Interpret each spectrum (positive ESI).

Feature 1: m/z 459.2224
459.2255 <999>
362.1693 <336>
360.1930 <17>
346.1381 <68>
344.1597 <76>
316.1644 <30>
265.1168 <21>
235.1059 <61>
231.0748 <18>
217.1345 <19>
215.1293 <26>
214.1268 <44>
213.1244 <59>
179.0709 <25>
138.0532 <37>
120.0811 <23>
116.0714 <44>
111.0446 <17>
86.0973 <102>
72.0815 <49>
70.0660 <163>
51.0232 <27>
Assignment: Likely formula C21H32N4O6 ([M+Na]+, ion C21H32N4NaO6+). This ion alone may not settle the call. (p = 0.71). It comes off at 487 s.
Peaks: 51.0232 = C4H3+; 70.0660 = C4H8N+; 72.0815 = C4H10N+; 86.0973 = C5H12N+; 111.0446 = C6H7O2+; 116.0714 = C5H10NO2+; 120.0811 = C8H10N+; 138.0532 = C5H9NNaO2+; 179.0709 = C10H11O3+; 213.1244 = C10H17N2O3+; 217.1345 = C13H17N2O+; 231.0748 = C10H12N2NaO3+; 235.1059 = C10H16N2NaO3+; 265.1168 = C11H18N2NaO4+; 316.1644 = C15H23N3NaO3+; 344.1597 = C16H23N3NaO4+; 346.1381 = C15H21N3NaO5+; 360.1930 = C19H26N3O4+; 362.1693 = C16H25N3NaO5+; 459.2255 = C21H32N4NaO6+ precursor

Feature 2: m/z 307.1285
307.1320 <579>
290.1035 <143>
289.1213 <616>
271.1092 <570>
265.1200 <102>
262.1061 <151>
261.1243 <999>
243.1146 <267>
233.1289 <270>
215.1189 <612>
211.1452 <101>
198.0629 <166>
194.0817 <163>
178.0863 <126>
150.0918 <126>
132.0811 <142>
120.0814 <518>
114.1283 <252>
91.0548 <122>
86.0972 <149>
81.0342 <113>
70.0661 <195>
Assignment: Likely formula C15H18N2O5 ([M+H]+, ion C15H19N2O5+). (p = 0.71). It comes off at 486 s.
Peaks: 70.0661 = C4H8N+; 81.0342 = C5H5O+; 86.0972 = C5H12N+; 91.0548 = C7H7+; 120.0814 = C8H10N+; 132.0811 = C9H10N+; 150.0918 = C9H12NO+; 178.0863 = C10H12NO2+; 194.0817 = C10H12NO3+; 215.1189 = C13H15N2O+; 233.1289 = C13H17N2O2+; 243.1146 = C14H15N2O2+; 261.1243 = C14H17N2O3+; 265.1200 = C13H17N2O4+; 271.1092 = C15H15N2O3+; 290.1035 = C15H16NO5+; 307.1320 = C15H19N2O5+ precursor

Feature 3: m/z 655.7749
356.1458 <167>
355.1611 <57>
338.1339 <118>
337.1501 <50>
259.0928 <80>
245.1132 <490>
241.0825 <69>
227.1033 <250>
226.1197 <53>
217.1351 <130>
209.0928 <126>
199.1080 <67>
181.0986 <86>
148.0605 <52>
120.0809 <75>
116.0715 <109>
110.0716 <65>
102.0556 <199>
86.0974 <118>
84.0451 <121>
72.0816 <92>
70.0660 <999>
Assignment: Fragments with one fitting formula: 120.0809 C8H10N+, 116.0715 C5H10NO2+, 110.0716 C5H8N3+, 102.0556 C4H8NO2+, 86.0974 C5H12N+, 84.0451 C4H6NO+, 72.0816 C4H10N+, 70.0660 C4H8N+. Often a marker: 70.0660 (proline immonium); isomers are possible. Formula: undetermined. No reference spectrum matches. It comes off at 486 s.

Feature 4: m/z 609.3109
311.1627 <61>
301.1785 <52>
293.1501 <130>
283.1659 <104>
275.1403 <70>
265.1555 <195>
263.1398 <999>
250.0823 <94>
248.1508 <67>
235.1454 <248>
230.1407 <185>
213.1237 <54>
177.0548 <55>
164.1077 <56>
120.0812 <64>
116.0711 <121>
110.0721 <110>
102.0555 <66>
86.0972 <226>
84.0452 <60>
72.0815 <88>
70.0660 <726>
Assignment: Fragments with one fitting formula: 164.1077 C10H14NO+, 120.0812 C8H10N+, 116.0711 C5H10NO2+, 110.0721 C5H8N3+, 102.0555 C4H8NO2+, 86.0972 C5H12N+, 84.0452 C4H6NO+, 72.0815 C4H10N+, 70.0660 C4H8N+. Often a marker: 86.0972 (leucine or isoleucine immonium), 70.0660 (proline immonium); isomers are possible. Formula: undetermined. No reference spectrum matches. It comes off at 487 s.

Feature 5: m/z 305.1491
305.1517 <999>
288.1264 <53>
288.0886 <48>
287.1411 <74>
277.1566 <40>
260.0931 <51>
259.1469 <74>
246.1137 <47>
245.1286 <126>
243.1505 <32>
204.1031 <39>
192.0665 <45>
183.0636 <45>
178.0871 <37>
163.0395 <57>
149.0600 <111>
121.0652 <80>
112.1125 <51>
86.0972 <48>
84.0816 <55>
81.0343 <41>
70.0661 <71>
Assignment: Ion formula probably C16H21N2O4+. (p = 0.87). It comes off at 487 s.
Peaks: 70.0661 = C4H8N+; 81.0343 = C5H5O+; 84.0816 = C5H10N+; 86.0972 = C5H12N+; 112.1125 = C7H14N+; 121.0652 = C8H9O+; 149.0600 = C9H9O2+; 163.0395 = C9H7O3+; 178.0871 = C10H12NO2+; 192.0665 = C10H10NO3+; 204.1031 = C12H14NO2+; 243.1505 = C15H19N2O+; 245.1286 = C14H17N2O2+; 246.1137 = C14H16NO3+; 260.0931 = C14H14NO4+; 277.1566 = C15H21N2O3+; 287.1411 = C16H19N2O3+; 305.1517 = C16H21N2O4+ precursor

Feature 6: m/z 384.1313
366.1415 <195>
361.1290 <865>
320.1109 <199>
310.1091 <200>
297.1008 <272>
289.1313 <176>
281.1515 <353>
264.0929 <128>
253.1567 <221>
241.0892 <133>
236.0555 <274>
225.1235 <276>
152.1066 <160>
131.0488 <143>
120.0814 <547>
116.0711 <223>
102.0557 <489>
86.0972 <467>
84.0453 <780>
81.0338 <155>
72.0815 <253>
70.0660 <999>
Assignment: Fragments with one fitting formula: 120.0814 C8H10N+, 116.0711 C5H10NO2+, 102.0557 C4H8NO2+, 86.0972 C5H12N+, 84.0453 C4H6NO+, 81.0338 C5H5O+, 72.0815 C4H10N+, 70.0660 C4H8N+. Often a marker: 120.0814 (phenylalanine immonium), 86.0972 (leucine or isoleucine immonium), 84.0453 (glutamate or glutamine fragment); isomers are possible. Formula: undetermined. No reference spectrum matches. It comes off at 487 s.

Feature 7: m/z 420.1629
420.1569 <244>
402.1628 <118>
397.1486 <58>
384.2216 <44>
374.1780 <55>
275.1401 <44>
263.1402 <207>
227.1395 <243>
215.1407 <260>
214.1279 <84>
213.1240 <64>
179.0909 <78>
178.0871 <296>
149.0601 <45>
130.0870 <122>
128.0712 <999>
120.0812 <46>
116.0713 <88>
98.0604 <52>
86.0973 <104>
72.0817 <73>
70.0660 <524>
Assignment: Fragments with one fitting formula: 130.0870 C6H12NO2+, 128.0712 C6H10NO2+, 116.0713 C5H10NO2+, 98.0604 C5H8NO+, 86.0973 C5H12N+, 72.0817 C4H10N+, 70.0660 C4H8N+. Often a marker: 70.0660 (proline immonium); isomers are possible. Formula: undetermined. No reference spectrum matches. It comes off at 487 s.

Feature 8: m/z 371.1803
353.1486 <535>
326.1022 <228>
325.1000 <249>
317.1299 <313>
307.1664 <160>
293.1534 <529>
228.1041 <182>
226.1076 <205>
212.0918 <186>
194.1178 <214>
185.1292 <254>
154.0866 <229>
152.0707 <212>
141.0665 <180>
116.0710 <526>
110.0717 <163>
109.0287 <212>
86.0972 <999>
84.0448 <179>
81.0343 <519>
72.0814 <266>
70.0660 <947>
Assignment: Losses from the precursor: CH2O2 + H2O to 307.1664. Fragments with one fitting formula: 154.0866 C8H12NO2+, 141.0665 C6H9N2O2+, 116.0710 C5H10NO2+, 110.0717 C5H8N3+, 109.0287 C6H5O2+, 86.0972 C5H12N+, 84.0448 C4H6NO+, 81.0343 C5H5O+, 72.0814 C4H10N+, 70.0660 C4H8N+. Often a marker: 110.0717 (histidine immonium), 86.0972 (leucine or isoleucine immonium), 84.0448 (glutamate or glutamine fragment); isomers are possible. Formula: undetermined. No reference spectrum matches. It comes off at 486 s.

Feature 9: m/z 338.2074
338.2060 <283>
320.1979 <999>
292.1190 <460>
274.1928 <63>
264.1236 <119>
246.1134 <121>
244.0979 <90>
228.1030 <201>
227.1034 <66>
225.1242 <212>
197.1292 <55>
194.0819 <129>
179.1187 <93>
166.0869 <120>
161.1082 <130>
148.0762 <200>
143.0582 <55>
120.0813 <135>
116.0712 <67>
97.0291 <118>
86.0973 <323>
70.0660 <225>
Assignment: Likely formula C17H27N3O4 ([M+H]+, ion C17H28N3O4+). (p = 0.83). It comes off at 486 s.
Peaks: 70.0660 = C4H8N+; 86.0973 = C5H12N+; 97.0291 = C5H5O2+; 116.0712 = C5H10NO2+; 120.0813 = C8H10N+; 148.0762 = C9H10NO+; 161.1082 = C10H13N2+; 166.0869 = C9H12NO2+; 179.1187 = C10H15N2O+; 194.0819 = C10H12NO3+; 197.1292 = C10H17N2O2+; 225.1242 = C11H17N2O3+; 227.1034 = C10H15N2O4+; 228.1030 = C14H14NO2+; 246.1134 = C14H16NO3+; 264.1236 = C14H18NO4+; 274.1928 = C16H24N3O+; 320.1979 = C17H26N3O3+; 338.2060 = C17H28N3O4+ precursor

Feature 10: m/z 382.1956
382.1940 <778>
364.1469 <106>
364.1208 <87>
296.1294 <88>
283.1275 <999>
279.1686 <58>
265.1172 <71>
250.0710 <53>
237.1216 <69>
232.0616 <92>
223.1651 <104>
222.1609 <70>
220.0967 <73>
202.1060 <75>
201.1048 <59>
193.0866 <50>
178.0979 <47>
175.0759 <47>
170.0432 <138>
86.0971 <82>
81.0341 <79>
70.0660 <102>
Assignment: Fragments with one fitting formula: 86.0971 C5H12N+, 81.0341 C5H5O+, 70.0660 C4H8N+. Formula: undetermined. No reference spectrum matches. It comes off at 487 s.

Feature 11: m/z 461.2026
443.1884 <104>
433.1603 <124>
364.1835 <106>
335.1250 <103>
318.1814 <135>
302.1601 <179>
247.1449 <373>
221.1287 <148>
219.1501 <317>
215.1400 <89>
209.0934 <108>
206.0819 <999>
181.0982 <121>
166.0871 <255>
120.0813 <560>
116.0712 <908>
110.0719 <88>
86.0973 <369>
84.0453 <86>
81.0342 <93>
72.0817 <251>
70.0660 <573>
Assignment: Ion formula probably C22H29N4O7+. (p = 0.56). It comes off at 487 s.
Peaks: 70.0660 = C4H8N+; 72.0817 = C4H10N+; 81.0342 = C5H5O+; 84.0453 = C4H6NO+; 86.0973 = C5H12N+; 110.0719 = C5H8N3+; 116.0712 = C5H10NO2+; 120.0813 = C8H10N+; 166.0871 = C9H12NO2+; 181.0982 = C9H13N2O2+; 206.0819 = C11H12NO3+; 209.0934 = C10H13N2O3+; 215.1400 = C10H19N2O3+; 219.1501 = C13H19N2O+; 221.1287 = C12H17N2O2+; 247.1449 = C14H19N2O2+; 335.1250 = C16H19N2O6+

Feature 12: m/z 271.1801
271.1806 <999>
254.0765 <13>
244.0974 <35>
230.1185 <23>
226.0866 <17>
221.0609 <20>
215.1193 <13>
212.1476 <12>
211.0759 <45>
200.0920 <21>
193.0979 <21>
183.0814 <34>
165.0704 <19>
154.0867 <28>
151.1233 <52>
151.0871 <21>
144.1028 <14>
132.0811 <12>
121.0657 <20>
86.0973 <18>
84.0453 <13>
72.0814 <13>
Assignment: Probably not a sample metabolite as such: calcium adduct ion, CaC11H27N4O+. (p = 0.52). It comes off at 487 s.

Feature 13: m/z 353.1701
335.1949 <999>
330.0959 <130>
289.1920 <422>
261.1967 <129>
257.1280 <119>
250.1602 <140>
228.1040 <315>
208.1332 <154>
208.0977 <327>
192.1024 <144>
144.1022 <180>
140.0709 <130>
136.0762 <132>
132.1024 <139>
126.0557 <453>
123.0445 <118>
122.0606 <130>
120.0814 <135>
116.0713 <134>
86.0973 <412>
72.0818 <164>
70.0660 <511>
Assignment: Ion formula probably C17H25N2O6+. This ion alone may not settle the call. (p = 0.52). It comes off at 487 s.
Peaks: 70.0660 = C4H8N+; 72.0818 = C4H10N+; 86.0973 = C5H12N+; 116.0713 = C5H10NO2+; 120.0814 = C8H10N+; 122.0606 = C7H8NO+; 123.0445 = C7H7O2+; 126.0557 = C6H8NO2+; 132.1024 = C6H14NO2+; 136.0762 = C8H10NO+; 140.0709 = C7H10NO2+; 144.1022 = C7H14NO2+; 192.1024 = C11H14NO2+; 208.0977 = C11H14NO3+; 208.1332 = C12H18NO2+

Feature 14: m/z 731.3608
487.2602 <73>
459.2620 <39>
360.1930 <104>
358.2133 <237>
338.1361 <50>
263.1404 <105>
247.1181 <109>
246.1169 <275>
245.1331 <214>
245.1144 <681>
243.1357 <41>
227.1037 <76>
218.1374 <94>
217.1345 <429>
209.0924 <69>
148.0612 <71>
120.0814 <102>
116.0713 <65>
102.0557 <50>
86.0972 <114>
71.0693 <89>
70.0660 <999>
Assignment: Fragments with one fitting formula: 148.0612 C5H10NO4+, 120.0814 C8H10N+, 116.0713 C5H10NO2+, 102.0557 C4H8NO2+, 86.0972 C5H12N+, 70.0660 C4H8N+. Often a marker: 70.0660 (proline immonium); isomers are possible. Formula: undetermined. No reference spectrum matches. It comes off at 486 s.

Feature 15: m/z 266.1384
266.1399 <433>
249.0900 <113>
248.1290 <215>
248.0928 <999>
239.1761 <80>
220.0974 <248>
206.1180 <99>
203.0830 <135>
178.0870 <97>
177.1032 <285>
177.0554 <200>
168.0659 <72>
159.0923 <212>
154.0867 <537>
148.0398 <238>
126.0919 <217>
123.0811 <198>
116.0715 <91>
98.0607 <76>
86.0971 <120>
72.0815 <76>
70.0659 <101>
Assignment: Composition C14H20NO4+; not identified further. (p = 1.00). It comes off at 486 s.
Peaks: 70.0659 = C4H8N+; 72.0815 = C4H10N+; 86.0971 = C5H12N+; 98.0607 = C5H8NO+; 116.0715 = C5H10NO2+; 123.0811 = C8H11O+; 126.0919 = C7H12NO+; 148.0398 = C8H6NO2+; 154.0867 = C8H12NO2+; 168.0659 = C8H10NO3+; 177.0554 = C10H9O3+; 178.0870 = C10H12NO2+; 206.1180 = C12H16NO2+; 220.0974 = C12H14NO3+; 248.1290 = C14H18NO3+; 266.1399 = C14H20NO4+ precursor

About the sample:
Source given for the study: cereal vinegar sediment (food)
Acquired on: Q Exactive HF-X
This injection: extract: 80% methanol; method: positive mode, HSS T3, Q Exactive HF-X; material: cereal vinegar sediment
Study: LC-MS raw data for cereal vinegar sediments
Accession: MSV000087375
